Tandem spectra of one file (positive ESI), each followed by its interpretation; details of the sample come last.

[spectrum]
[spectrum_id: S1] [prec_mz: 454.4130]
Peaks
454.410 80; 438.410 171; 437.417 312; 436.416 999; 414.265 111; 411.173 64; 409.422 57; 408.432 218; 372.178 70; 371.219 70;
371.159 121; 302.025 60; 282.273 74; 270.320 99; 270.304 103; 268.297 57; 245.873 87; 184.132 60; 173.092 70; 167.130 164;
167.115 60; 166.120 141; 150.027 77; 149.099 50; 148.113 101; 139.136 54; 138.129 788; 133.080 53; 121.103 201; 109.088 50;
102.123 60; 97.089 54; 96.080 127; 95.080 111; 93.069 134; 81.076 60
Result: No formula scored well. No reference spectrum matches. RT = 8.3 min

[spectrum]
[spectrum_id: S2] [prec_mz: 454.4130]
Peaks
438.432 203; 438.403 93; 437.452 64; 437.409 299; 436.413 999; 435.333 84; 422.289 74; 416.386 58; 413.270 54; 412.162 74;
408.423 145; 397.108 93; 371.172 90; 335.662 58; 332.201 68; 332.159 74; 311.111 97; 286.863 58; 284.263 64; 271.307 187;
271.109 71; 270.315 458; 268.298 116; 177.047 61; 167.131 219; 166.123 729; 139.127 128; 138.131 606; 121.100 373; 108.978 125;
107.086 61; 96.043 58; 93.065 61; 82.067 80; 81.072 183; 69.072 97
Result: No formula scored well. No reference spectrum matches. RT = 8.3 min

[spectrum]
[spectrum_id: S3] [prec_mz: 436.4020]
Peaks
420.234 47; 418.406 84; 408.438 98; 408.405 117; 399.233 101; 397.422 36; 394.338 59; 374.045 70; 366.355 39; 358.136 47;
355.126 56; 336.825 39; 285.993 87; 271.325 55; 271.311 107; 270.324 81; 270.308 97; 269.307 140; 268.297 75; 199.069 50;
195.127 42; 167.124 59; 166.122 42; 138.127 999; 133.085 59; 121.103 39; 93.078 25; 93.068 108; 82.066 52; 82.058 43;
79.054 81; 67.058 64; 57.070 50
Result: No formula scored well. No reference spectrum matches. RT = 8.3 min

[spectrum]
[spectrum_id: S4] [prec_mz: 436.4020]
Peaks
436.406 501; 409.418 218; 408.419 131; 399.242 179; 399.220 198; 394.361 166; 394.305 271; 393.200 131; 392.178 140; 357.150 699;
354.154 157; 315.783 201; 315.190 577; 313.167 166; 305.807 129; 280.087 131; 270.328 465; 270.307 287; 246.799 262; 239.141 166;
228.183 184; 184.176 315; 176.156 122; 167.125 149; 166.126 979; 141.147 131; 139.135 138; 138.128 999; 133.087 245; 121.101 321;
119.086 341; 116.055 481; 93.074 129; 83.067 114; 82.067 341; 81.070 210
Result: No formula scored well. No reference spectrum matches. RT = 8.3 min

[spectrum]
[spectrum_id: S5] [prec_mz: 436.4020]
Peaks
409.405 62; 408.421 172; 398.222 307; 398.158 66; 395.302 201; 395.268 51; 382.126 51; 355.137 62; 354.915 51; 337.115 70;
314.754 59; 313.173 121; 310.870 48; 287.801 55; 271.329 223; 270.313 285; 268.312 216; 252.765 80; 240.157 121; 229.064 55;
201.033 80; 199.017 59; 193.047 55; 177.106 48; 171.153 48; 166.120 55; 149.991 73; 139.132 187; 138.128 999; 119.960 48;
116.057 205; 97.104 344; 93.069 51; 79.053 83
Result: No formula scored well. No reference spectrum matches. RT = 8.3 min

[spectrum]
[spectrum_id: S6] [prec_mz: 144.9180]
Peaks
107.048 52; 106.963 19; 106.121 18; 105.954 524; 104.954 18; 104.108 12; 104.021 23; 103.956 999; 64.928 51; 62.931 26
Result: Reads as inorganic or metal-containing ion. (p = 0.80). RT = 8.4 min

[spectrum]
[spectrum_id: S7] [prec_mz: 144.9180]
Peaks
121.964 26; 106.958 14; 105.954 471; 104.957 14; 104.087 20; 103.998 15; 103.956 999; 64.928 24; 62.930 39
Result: Reads as inorganic or metal-containing ion. (p = 0.80). RT = 8.4 min

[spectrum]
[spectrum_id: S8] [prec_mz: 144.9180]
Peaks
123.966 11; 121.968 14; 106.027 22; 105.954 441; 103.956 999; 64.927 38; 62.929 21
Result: Reads as inorganic or metal-containing ion. (p = 0.80). RT = 8.4 min

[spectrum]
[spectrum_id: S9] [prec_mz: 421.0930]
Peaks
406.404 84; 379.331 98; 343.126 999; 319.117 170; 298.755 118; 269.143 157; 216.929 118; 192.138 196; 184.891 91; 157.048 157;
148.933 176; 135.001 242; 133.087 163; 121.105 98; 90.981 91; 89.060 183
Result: No formula scored well. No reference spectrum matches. RT = 8.5 min

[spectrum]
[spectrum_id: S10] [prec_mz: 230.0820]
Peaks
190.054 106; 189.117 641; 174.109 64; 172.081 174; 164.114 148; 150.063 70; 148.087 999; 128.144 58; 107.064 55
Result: No formula scored well. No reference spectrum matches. RT = 8.5 min

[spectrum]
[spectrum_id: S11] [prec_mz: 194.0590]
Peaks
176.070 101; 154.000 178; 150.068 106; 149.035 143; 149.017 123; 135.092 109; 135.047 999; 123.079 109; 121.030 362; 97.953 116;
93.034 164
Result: Mass differences fit CO2 to 150.068. No formula scored well. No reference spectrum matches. RT = 8.6 min

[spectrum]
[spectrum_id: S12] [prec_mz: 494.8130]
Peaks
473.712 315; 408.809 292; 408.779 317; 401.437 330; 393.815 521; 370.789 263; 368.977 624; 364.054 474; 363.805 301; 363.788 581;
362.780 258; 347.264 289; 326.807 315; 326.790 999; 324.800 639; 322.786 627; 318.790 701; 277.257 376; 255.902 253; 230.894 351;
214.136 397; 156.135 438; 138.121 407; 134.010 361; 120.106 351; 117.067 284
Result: Reads as inorganic or metal-containing ion. (p = 0.65). RT = 8.6 min

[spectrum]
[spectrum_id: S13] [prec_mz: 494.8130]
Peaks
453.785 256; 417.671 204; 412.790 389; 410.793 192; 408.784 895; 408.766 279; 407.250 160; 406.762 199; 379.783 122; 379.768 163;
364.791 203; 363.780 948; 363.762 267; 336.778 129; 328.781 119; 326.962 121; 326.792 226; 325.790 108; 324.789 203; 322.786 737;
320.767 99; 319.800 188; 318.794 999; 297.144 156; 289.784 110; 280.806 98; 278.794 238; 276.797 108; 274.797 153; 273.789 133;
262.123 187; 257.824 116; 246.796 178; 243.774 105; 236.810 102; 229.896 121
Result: Reads as inorganic or metal-containing ion. (p = 0.65). RT = 8.6 min

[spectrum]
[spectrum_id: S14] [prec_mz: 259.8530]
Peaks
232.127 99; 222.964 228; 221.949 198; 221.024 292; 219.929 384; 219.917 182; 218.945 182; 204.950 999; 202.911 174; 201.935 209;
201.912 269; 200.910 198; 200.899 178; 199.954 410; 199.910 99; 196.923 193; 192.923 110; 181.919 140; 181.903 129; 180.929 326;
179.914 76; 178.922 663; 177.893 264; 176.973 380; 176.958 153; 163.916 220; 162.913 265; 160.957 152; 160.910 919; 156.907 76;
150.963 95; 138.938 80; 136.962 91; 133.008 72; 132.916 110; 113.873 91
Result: Reads as inorganic or metal-containing ion. (p = 0.65). RT = 8.6 min

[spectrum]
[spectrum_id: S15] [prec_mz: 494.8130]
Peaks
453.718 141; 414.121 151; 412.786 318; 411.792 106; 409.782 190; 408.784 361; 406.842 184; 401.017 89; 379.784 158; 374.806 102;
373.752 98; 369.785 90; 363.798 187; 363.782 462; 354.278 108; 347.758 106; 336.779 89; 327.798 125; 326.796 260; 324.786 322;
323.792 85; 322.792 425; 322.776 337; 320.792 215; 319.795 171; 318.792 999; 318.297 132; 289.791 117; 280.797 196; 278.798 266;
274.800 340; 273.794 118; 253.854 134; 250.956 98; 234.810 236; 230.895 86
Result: Reads as inorganic or metal-containing ion. (p = 0.65). RT = 8.6 min

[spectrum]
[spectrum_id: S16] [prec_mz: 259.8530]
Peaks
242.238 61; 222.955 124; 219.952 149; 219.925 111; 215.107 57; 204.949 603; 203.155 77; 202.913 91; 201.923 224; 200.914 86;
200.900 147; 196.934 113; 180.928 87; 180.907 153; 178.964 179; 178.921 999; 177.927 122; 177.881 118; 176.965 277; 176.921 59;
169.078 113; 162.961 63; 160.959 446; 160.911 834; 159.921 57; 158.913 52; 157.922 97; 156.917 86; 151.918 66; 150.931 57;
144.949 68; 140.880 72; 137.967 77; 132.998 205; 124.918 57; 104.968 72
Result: Reads as inorganic or metal-containing ion. (p = 0.65). RT = 8.6 min

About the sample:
MS platform: Xevo TQ MS
Run type: blank
Title: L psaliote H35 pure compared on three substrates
Keywords: Hyperparasite fungi
